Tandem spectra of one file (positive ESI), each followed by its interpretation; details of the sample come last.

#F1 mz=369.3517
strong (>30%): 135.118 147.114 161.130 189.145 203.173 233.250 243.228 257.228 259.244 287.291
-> Best ion formula, uncertain: C27H45+. A better scan would help confirm this. Much of the strong signal is not assigned to this ion. Retention time: 28.4 min.

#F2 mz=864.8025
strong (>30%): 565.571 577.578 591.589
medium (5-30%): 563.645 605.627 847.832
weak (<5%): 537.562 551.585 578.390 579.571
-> The ion is C54H106NO6+. A better scan would help confirm this. Retention time: 28.4 min.

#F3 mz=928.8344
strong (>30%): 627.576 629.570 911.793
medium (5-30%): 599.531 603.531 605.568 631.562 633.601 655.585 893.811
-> Best ion formula, uncertain: C59H110NO6+. Retention time: 28.4 min.

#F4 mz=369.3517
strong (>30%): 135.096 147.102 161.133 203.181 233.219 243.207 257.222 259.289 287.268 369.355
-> By mass alone: 161.133 C12H17+, 147.102 C7H15O3+. Retention time: 28.5 min.

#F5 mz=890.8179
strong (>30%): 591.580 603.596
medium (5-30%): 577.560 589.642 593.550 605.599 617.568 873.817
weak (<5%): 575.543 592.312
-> Best ion formula, uncertain: C56H108NO6+. Retention time: 28.6 min.

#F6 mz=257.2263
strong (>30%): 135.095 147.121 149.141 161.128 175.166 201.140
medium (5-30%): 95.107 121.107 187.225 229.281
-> The ion is C19H29+. A better scan would help confirm this. Much of the strong signal is not assigned to this ion. Retention time: 28.6 min.

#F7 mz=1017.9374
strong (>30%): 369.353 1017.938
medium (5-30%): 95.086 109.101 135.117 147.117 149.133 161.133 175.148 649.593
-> By mass alone: 161.133 C12H17+, 149.133 C11H17+, 147.117 C11H15+, 135.117 C10H15+, 109.101 C8H13+, 95.086 C7H11+. Retention time: 28.6 min.

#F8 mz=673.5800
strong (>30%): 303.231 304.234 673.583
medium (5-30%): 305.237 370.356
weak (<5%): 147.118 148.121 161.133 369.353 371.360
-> Probably CE 18:2, C45H76O2, as [M+Na]+. What was isolated is the M+2 isotope of that ion. Estimated probability 0.82. Retention time: 28.6 min.

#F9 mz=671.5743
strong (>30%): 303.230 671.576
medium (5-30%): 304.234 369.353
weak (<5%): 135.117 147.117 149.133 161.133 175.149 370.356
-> Fragment formulas: 369.353 C27H45+, 303.230 C18H32NaO2+. Tentatively the lipid CE 18:2 (C45H76O2, [M+Na]+). Estimated probability 0.58. Retention time: 28.6 min.

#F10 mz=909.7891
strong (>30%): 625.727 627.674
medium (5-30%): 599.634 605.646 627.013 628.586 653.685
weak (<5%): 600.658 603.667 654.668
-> The ion is C57H106NaO6+. A better scan would help confirm this. Retention time: 28.7 min.

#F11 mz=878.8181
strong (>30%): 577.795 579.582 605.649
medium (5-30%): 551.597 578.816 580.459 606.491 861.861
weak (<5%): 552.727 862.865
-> Best ion formula, uncertain: C55H108NO6+. A better scan would help confirm this. Retention time: 28.7 min.

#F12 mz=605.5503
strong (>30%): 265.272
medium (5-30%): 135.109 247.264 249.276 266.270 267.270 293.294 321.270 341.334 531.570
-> The ion is C39H73O4+. A better scan would help confirm this. Retention time: 28.7 min.

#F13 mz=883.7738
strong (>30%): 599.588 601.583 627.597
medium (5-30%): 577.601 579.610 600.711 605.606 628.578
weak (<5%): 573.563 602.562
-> The ion is C55H104NaO6+. A better scan would help confirm this. Retention time: 28.8 min.

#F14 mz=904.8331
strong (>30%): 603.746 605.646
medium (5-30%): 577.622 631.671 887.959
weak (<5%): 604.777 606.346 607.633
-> Best ion formula, uncertain: C57H110NO6+. A better scan would help confirm this. Estimated probability 0.84. Retention time: 28.8 min.

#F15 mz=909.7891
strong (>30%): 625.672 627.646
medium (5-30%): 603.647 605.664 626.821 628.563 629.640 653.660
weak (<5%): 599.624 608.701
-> Likely formula C57H106O6 ([M+Na]+, ion C57H106NaO6+). Class: Glycerolipids. A better scan would help confirm this. Estimated probability 0.92. Retention time: 28.9 min.

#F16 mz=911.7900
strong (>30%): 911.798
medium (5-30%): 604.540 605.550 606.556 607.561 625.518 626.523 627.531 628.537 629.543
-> No annotation. Retention time: 28.9 min.

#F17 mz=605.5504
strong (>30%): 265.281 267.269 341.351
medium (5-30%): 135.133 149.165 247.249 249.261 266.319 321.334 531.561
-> The ion is C39H73O4+. A better scan would help confirm this. Retention time: 28.9 min.

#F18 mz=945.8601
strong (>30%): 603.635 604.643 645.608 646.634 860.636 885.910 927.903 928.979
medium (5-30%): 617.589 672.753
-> Best ion formula, uncertain: C59H113N2O6+. This ion alone may not settle the call. Retention time: 28.9 min.

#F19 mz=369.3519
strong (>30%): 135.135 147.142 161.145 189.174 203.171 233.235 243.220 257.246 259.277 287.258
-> Best ion formula, uncertain: C27H45+. A better scan would help confirm this. Much of the strong signal is not assigned to this ion. Retention time: 28.9 min.

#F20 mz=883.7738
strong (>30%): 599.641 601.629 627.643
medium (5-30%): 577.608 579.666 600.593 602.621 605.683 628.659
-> The ion is C55H104NaO6+. A better scan would help confirm this. Estimated probability 0.97. Retention time: 28.9 min.

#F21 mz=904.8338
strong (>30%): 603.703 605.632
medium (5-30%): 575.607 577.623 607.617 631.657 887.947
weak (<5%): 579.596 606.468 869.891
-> Best ion formula, uncertain: C57H110NO6+. A better scan would help confirm this. Retention time: 29.0 min.

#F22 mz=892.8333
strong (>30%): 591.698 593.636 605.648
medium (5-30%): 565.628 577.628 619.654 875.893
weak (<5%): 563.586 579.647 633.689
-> The ion is C56H110NO6+. A better scan would help confirm this. Retention time: 29.0 min.

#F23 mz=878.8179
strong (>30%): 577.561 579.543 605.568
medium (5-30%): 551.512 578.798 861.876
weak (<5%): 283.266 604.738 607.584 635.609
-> The ion is C55H108NO6+. A better scan would help confirm this. Retention time: 29.0 min.

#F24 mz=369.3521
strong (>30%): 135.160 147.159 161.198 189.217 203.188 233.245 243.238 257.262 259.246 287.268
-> Best ion formula, uncertain: C27H45+. A better scan would help confirm this. Much of the strong signal is not assigned to this ion. Retention time: 29.2 min.

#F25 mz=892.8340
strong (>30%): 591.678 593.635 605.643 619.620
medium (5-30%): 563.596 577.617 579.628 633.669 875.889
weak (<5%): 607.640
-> The ion is C56H110NO6+. A better scan would help confirm this. Retention time: 29.2 min.

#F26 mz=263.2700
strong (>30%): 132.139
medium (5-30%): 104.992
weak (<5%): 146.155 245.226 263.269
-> Best ion formula, uncertain: C14H35N2O2+. Estimated probability 0.74. Retention time: 29.2 min.

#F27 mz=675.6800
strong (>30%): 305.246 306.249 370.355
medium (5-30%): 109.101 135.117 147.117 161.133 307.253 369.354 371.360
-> By mass alone: 161.133 C12H17+, 147.117 C11H15+, 135.117 C10H15+, 109.101 C8H13+. Retention time: 29.2 min.

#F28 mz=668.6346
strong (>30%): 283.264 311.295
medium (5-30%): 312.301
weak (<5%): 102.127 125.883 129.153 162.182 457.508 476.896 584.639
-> Fragments: 311.295 C20H39O2+, 283.264 C18H35O2+. Best ion formula, uncertain: C45H82NO2+. Estimated probability 0.59. Retention time: 29.3 min.
Candidates for C45H78O2 [M+NH4]+, with the chance of each: CCCCCC=CCC=CCCCCCCCC(=O)OC1CCC2(C)C(CCC3C2CCC2(C)C(C(C)CCCC(C)C)CCC32)C1 28%; CCCCCCC=CCCCCCCCC(=O)OC1CCC2(C)C(=CCC3C2CCC2(C)C(C(C)CCC(CC)C(C)C)CCC32)C1 11%; CCCCCCCCCCCCCCCCC(=O)OC1CCC2(C)C(=CCC3C2CCC2(C)C(C(C)C=CC(C)C(C)C)CCC32)C1 6%; not listed 55%

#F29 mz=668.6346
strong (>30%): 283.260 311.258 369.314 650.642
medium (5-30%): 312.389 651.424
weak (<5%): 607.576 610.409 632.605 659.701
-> Best ion formula, uncertain: C45H82NO2+. Retention time: 29.3 min.

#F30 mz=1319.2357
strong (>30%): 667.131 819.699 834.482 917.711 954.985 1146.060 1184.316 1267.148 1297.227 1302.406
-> Best ion formula, uncertain: C90H160NO4+. This ion alone may not settle the call. Retention time: 29.3 min.

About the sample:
Species: Homo sapiens
Mass spectrometer: LTQ Velos ETD
Sample: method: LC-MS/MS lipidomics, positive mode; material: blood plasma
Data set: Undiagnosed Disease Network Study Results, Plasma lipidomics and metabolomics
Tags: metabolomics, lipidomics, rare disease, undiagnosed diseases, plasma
